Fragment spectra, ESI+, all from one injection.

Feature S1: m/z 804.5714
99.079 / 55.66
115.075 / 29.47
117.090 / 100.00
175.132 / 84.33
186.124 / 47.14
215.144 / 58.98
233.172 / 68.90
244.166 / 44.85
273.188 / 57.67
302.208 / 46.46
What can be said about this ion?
Fragments with one fitting formula: 117.090 C6H13O2+, 115.075 C6H11O2+. Observed at 8.8 min.

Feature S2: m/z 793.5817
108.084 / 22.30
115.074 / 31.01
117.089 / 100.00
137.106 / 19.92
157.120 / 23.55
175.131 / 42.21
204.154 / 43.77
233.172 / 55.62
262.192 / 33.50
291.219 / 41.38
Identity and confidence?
Unassigned. Observed at 8.8 min.

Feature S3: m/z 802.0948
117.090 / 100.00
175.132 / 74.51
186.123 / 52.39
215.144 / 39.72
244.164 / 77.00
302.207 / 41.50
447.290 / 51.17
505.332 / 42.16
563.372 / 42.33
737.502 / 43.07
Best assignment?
No annotation. Observed at 8.8 min.

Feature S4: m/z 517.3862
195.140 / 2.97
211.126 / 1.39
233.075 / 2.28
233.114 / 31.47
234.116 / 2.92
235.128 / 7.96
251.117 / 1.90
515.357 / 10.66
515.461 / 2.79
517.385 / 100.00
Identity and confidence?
Best ion formula, uncertain: C30H54NaO5+. This ion alone may not settle the call. Observed at 8.8 min.

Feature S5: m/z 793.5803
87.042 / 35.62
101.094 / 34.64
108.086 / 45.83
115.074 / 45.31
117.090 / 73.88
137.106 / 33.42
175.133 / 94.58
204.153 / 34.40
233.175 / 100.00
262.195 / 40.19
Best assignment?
Fragments with one fitting formula: 137.106 C8H13N2+. Observed at 8.8 min.

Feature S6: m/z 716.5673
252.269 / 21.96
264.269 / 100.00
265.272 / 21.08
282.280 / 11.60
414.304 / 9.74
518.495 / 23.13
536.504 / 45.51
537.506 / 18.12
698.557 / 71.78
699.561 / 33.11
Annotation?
The ion is C40H78NO9+. This scan alone may not settle the call. Observed at 8.8 min.

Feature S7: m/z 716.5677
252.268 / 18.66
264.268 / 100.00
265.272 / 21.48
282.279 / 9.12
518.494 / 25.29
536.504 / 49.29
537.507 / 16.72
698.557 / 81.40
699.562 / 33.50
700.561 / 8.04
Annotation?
Neutral losses: C6H12O6 to 536.504. The ion is C40H78NO9+. This scan alone may not settle the call. Observed at 8.8 min.

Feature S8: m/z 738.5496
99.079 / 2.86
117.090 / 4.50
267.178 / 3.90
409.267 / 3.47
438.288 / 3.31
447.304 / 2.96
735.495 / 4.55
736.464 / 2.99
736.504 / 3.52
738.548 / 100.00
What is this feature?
The ion is C40H77NNaO9+. This ion alone may not settle the call. Observed at 8.8 min.

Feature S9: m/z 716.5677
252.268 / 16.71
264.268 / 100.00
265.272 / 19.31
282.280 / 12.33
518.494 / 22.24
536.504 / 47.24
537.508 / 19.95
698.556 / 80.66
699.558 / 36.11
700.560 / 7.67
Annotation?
Neutral losses: C6H12O6 to 536.504. The ion is C40H78NO9+. This scan alone may not settle the call. Observed at 8.9 min.

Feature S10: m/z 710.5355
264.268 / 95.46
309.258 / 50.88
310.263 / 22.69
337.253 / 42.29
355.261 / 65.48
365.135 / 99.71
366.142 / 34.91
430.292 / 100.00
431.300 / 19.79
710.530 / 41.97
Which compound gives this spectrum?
Best ion formula, uncertain: C44H72NO6+. This scan alone may not settle the call. Observed at 8.9 min.

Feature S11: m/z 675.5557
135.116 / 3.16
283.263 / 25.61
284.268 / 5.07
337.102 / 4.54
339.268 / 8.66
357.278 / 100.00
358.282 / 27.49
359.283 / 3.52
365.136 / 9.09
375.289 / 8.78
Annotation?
Best ion formula, uncertain: C42H75O6+. This scan alone may not settle the call. Observed at 8.9 min.
Ranked candidates for C42H74O6 [M+H]+: CCCCCCC(O)CCCCCCCCCCC(=O)OC1CCC2(C)C(CCC3C2CC(O)C2(C)C(C(C)CCC(=O)O)CCC32)C1 (in silico): 6%; CCCCCCC(O)CCCCCCCCCCC(=O)OC1CCC2(C)C(C1)CC(O)C1C2CCC2(C)C(C(C)CCC(=O)O)CCC12 (in silico): 4%; something else: 90%

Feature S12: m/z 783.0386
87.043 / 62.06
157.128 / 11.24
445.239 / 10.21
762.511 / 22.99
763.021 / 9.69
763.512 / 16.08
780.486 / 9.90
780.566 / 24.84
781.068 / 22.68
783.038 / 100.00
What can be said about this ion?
Fragments with one fitting formula: 87.043 C4H7O2+. Observed at 8.9 min.

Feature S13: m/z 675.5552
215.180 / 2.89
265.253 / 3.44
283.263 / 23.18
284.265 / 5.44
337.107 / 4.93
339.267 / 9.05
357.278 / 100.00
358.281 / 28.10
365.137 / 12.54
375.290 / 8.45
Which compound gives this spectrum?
Fragment formulas: 357.278 C24H37O2+, 339.267 C24H35O+. C42H75O6+; most likely C42H74O6 as [M+H]+. No structure assigned. Likely class: Steroids and steroid derivatives. Observed at 8.9 min.
Ranked candidates for C42H74O6 [M+H]+: CCCCCCC(O)CCCCCCCCCCC(=O)OC1CCC2(C)C(CCC3C2CC(O)C2(C)C(C(C)CCC(=O)O)CCC32)C1 (in silico): 8%; CCCCCCC(O)CCCCCCCCCCC(=O)OC1CCC2(C)C(C1)CC(O)C1C2CCC2(C)C(C(C)CCC(=O)O)CCC12 (in silico): 6%; something else: 86%

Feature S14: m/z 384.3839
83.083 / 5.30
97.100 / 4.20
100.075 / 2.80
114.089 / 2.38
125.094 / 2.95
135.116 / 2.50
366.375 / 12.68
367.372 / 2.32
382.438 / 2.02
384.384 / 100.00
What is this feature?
Fragment formulas: 135.116 C10H15+, 97.100 C7H13+. The ion is C24H50NO2+. Observed at 8.9 min.

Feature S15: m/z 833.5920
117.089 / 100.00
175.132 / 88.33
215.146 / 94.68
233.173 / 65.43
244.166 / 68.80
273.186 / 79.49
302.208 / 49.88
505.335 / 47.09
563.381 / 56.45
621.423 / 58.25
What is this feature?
No confident match or formula. Observed at 8.9 min.

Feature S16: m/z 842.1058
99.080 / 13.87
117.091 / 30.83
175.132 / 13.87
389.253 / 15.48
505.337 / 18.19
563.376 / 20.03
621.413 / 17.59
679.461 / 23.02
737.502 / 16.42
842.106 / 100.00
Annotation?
Fragments with one fitting formula: 117.091 C6H13O2+. Observed at 9.0 min.

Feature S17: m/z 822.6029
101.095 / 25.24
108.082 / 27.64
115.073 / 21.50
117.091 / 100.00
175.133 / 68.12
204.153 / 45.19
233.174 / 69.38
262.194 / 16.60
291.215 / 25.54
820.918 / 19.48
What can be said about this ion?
Fragments with one fitting formula: 117.091 C6H13O2+. Observed at 9.0 min.

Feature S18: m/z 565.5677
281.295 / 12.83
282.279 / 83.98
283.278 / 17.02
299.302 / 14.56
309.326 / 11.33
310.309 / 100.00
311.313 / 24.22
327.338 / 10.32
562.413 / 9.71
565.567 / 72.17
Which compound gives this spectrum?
Candidate ion formulas, none certain: C36H73N2O2+ 0.20. Observed at 9.0 min.

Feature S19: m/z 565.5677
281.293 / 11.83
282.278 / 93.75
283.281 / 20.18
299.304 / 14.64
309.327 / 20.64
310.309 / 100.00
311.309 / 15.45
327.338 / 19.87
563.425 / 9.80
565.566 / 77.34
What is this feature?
[M+H]+ of C36H72N2O2; probably N-[2-(hexadecanoylamino)ethyl]octadecanamide, CCCCCCCCCCCCCCCCCC(=O)NCCNC(=O)CCCCCCCCCCCCCCC or a near isomer. Likely class: Fatty Acyls. This scan alone may not settle the call. Observed at 9.0 min.
Ranked candidates for C36H72N2O2 [M+H]+: N-[2-(hexadecanoylamino)ethyl]octadecanamide, CCCCCCCCCCCCCCCCCC(=O)NCCNC(=O)CCCCCCCCCCCCCCC: 74%; something else: 26%

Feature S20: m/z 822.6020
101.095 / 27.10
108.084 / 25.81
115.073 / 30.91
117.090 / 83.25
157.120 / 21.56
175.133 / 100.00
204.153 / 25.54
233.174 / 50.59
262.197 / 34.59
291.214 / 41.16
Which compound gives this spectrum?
Fragments with one fitting formula: 117.090 C6H13O2+. Observed at 9.0 min.

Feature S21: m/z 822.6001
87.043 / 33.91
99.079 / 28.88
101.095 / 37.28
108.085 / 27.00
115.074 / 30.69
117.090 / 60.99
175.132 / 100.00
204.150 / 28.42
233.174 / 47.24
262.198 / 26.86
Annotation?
Fragments with one fitting formula: 117.090 C6H13O2+, 87.043 C4H7O2+. Observed at 9.0 min.

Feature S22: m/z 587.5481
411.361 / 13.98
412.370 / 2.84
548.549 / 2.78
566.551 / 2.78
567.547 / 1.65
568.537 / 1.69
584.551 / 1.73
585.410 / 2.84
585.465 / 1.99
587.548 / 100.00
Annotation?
Best ion formula, uncertain: C36H72N2NaO2+. This ion alone may not settle the call. Observed at 9.0 min.

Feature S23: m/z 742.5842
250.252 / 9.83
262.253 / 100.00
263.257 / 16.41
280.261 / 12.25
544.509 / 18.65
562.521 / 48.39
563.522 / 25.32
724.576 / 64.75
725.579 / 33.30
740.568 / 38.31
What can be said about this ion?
The ion is C42H80NO9+. This scan alone may not settle the call. Observed at 9.0 min.

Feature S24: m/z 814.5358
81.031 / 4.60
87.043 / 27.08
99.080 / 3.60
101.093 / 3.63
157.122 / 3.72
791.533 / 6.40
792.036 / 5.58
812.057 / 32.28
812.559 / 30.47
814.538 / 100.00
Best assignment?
Fragments with one fitting formula: 157.122 C9H17O2+, 99.080 C6H11O+, 87.043 C4H7O2+. Observed at 9.0 min.

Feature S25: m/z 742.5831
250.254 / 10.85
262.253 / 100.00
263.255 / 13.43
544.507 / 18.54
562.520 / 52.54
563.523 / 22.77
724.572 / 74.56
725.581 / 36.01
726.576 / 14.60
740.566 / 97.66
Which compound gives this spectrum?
Main product ions: 544.507 C36H66NO2+, 262.253 C18H32N+. C42H80NO9+; most likely C42H79NO9 as [M+H]+. No structure assigned. Observed at 9.1 min.

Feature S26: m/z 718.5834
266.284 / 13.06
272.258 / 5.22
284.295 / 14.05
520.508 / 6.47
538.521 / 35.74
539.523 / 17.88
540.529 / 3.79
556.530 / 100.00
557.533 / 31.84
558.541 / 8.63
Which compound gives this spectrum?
Neutral losses: C6H10O5 to 556.530. Best ion formula, uncertain: C40H80NO9+. This scan alone may not settle the call. Observed at 9.1 min.

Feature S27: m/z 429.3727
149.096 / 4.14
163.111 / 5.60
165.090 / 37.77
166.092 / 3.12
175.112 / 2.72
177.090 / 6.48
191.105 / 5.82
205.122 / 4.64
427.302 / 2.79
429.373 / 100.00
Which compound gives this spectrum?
The ion is C29H49O2+. This scan alone may not settle the call. Observed at 9.1 min.

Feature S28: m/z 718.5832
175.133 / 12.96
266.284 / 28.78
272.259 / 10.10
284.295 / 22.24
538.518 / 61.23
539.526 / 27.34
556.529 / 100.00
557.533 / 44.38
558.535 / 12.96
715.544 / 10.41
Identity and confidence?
Neutral losses: C6H10O5 to 556.529, C6H12O6 to 538.518. Assigned ions: 556.529 C34H70NO4+, 538.518 C34H68NO3+. A weak lead: HexCer 34:0;O3, C40H79NO9, [M+H]+. Observed at 9.1 min.

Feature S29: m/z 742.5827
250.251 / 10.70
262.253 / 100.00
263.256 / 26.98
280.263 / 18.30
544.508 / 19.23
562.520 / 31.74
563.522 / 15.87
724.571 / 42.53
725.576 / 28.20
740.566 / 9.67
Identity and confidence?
The ion is C42H80NO9+. This scan alone may not settle the call. Observed at 9.1 min.

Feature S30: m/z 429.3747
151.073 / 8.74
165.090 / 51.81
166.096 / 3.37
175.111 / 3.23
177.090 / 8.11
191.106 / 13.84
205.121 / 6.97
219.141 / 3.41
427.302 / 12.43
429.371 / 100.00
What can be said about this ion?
Best ion formula, uncertain: C29H49O2+. This scan alone may not settle the call. Observed at 9.1 min.
Ranked candidates for C29H48O2 [M+H]+: C=C(C)CCCC(C)CCCC(C)CCCC1(C)CCc2c(C)c(O)c(C)c(C)c2O1: 28%; something else: 72%

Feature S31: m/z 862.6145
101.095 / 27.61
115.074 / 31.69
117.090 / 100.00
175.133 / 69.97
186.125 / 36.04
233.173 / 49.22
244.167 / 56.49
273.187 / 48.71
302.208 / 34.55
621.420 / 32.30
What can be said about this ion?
Fragments with one fitting formula: 117.090 C6H13O2+, 115.074 C6H11O2+. Observed at 9.1 min.

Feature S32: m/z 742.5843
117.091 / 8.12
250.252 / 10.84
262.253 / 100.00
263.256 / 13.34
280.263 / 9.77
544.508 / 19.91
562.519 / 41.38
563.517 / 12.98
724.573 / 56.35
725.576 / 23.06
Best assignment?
Neutral losses: C6H12O6 to 562.519. The ion is C42H80NO9+. This scan alone may not settle the call. Observed at 9.1 min.

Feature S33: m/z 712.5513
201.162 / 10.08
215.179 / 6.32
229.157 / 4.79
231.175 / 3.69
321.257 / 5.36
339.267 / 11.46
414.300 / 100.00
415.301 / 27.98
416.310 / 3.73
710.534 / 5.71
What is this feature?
Fragments: 339.267 C24H35O+, 215.179 C16H23+. The ion is C44H74NO6+. Observed at 9.1 min.

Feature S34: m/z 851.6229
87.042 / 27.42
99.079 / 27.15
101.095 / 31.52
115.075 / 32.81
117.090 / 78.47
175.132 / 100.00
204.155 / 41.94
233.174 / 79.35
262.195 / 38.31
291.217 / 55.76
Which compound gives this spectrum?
Fragments with one fitting formula: 115.075 C6H11O2+, 101.095 C6H13O+. Observed at 9.2 min.

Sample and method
Source: Homo sapiens
Instrument: maXis
Preparation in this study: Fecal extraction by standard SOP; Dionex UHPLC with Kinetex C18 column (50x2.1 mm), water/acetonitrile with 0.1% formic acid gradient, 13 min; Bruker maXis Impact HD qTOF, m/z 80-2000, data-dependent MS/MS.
Material: feces
Data set: Danone fermentation study
